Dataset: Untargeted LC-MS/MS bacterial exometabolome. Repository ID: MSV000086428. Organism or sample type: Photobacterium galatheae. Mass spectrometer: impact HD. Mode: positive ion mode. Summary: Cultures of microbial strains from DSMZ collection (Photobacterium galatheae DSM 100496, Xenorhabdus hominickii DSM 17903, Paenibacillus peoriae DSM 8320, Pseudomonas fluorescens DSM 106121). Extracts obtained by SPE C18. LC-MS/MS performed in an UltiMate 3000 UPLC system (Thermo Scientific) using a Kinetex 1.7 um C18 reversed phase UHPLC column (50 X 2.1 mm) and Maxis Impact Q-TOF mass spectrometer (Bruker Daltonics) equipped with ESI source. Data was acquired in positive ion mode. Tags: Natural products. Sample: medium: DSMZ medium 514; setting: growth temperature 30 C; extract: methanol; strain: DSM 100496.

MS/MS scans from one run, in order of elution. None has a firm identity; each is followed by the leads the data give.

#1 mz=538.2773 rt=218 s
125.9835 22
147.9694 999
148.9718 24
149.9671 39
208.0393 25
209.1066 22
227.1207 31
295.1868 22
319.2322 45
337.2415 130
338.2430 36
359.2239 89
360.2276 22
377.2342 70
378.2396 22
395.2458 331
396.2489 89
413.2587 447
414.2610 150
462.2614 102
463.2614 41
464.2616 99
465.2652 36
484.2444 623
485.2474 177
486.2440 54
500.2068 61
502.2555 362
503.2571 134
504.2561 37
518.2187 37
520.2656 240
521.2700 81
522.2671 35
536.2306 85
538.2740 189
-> Mass differences fit H2O to 520.2656, 2 H2O to 502.2555, 3 H2O to 484.2444. No formula scored well. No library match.

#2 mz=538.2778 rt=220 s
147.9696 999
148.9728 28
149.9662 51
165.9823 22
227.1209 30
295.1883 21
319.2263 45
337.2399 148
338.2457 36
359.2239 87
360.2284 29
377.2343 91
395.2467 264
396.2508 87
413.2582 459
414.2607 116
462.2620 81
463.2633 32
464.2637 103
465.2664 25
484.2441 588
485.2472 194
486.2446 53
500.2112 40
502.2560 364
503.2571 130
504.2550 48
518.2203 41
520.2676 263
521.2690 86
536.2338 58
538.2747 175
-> Mass differences fit H2O to 520.2676, 2 H2O to 502.2560, 3 H2O to 484.2441. No formula scored well. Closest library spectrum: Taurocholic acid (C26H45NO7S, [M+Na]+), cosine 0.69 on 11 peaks; too weak to name it.

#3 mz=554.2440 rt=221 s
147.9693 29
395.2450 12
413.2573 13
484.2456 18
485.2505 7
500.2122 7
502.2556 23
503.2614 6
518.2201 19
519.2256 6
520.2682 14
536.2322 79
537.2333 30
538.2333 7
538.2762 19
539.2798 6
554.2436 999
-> Mass differences fit H2O to 536.2322, 2 H2O to 518.2201. No formula scored well. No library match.

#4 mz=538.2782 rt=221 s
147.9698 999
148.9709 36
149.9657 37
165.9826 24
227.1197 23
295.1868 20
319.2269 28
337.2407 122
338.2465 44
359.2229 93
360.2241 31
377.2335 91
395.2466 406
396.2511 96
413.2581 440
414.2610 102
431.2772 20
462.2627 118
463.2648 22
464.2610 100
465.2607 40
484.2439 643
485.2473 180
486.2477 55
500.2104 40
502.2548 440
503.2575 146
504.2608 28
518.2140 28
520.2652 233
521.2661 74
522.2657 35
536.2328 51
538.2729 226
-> Mass differences fit H2O to 520.2652, 2 H2O to 502.2548, 3 H2O to 484.2439. No formula scored well. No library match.

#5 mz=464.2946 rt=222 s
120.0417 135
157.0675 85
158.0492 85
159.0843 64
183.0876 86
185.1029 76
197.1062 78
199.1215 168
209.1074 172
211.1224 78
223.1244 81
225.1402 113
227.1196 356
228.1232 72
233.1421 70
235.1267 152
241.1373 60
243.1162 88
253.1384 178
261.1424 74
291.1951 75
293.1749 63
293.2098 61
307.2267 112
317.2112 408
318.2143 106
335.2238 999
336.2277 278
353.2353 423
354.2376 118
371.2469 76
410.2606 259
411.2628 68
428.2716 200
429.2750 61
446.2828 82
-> Mass differences fit 2 H2O to 428.2716, 3 H2O to 410.2606. Tentative formulas, best first: C25H42N3O3S+, score 0.16. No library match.

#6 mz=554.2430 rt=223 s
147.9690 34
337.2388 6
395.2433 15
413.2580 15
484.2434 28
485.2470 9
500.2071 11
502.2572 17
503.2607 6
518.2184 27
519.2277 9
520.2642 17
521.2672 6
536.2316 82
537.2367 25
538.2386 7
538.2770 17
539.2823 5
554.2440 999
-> Mass differences fit H2O to 536.2316, 2 H2O to 518.2184, 3 H2O to 500.2071. Tentative formulas, best first: C22H45NNaO9S2+, score 0.12. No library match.

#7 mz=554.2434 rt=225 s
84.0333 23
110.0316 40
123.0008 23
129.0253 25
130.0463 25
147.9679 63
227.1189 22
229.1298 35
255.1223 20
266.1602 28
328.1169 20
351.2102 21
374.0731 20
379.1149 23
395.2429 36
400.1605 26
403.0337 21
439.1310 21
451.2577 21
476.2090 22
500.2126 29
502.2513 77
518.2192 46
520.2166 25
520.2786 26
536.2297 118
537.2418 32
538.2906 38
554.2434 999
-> Mass differences fit H2O to 536.2297, 2 H2O to 518.2192, 3 H2O to 500.2126. No formula scored well. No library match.

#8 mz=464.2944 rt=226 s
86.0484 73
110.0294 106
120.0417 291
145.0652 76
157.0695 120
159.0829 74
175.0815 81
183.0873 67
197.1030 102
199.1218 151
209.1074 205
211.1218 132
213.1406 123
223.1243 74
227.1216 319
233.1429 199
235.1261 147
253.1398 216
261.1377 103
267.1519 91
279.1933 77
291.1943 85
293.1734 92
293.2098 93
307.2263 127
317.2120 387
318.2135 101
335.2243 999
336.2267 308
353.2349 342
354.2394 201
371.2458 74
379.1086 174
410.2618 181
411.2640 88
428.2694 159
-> Mass differences fit 2 H2O to 428.2694, 3 H2O to 410.2618. No formula scored well. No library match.

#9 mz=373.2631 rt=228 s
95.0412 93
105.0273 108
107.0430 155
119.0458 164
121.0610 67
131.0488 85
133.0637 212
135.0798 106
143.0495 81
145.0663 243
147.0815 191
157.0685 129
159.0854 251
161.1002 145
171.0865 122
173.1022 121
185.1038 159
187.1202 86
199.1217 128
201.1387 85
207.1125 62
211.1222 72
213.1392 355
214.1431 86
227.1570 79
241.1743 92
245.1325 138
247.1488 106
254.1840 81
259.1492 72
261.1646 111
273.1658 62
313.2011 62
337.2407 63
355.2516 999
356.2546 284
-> Mass differences fit H2O to 355.2516. Small ions: 173.1022 C6H13N4O2+, 171.0865 C6H11N4O2+. No formula scored well. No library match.

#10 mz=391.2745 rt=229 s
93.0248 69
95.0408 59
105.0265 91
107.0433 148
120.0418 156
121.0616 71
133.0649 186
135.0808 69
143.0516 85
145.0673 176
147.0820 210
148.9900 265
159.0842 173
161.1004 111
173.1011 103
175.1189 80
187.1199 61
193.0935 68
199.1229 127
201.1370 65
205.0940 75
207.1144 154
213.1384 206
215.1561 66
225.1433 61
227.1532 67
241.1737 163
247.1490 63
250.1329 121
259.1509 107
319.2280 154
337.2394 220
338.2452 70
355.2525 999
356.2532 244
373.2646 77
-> Mass differences fit 2 H2O to 355.2525, 3 H2O to 337.2394. No formula scored well. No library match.

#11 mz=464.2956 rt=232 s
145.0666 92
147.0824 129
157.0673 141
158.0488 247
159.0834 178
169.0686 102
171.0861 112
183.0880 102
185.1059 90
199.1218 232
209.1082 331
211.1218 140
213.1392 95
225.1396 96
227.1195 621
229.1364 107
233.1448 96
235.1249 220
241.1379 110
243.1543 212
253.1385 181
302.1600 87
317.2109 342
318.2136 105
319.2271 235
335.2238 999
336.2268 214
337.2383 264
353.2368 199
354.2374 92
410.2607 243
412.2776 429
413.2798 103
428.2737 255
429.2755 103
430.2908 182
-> Mass differences fit 2 H2O to 428.2737, 3 H2O to 410.2607. Tentative formulas, best first: C25H42N3O3S+, score 0.12. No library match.

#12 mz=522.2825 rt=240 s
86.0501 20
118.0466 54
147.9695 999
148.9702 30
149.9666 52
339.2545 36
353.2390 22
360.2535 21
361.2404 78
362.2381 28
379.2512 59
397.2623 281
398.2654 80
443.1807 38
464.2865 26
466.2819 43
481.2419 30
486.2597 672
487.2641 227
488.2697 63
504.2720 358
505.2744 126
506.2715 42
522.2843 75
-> Mass differences fit H2O to 504.2720, 2 H2O to 486.2597. No formula scored well. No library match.

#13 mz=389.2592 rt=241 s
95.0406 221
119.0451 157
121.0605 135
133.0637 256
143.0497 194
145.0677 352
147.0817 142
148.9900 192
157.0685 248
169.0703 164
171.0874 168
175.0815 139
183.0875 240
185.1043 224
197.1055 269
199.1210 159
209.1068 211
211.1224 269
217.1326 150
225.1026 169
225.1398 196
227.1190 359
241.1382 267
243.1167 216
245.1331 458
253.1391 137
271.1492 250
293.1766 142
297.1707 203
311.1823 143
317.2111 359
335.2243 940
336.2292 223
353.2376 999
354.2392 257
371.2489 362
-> Mass differences fit H2O to 371.2489, 2 H2O to 353.2376, 3 H2O to 335.2243. No formula scored well. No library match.

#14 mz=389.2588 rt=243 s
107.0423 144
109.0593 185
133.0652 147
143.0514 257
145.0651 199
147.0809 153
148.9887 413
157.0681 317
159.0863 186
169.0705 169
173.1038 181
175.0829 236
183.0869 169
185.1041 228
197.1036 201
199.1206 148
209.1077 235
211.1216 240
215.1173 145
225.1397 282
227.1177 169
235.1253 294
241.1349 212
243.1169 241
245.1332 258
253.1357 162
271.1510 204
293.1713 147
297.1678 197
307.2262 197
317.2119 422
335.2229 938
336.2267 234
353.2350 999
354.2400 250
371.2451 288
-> Mass differences fit H2O to 371.2451, 2 H2O to 353.2350. No formula scored well. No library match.

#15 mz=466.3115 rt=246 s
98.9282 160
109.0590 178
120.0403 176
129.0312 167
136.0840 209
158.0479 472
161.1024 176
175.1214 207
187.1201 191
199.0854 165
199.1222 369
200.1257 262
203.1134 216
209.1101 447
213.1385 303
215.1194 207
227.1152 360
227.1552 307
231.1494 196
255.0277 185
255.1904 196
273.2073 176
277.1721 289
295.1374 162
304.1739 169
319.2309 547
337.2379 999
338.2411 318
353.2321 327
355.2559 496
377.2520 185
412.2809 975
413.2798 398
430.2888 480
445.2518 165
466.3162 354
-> Mass differences fit 2 H2O to 430.2888, 3 H2O to 412.2809. No formula scored well. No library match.
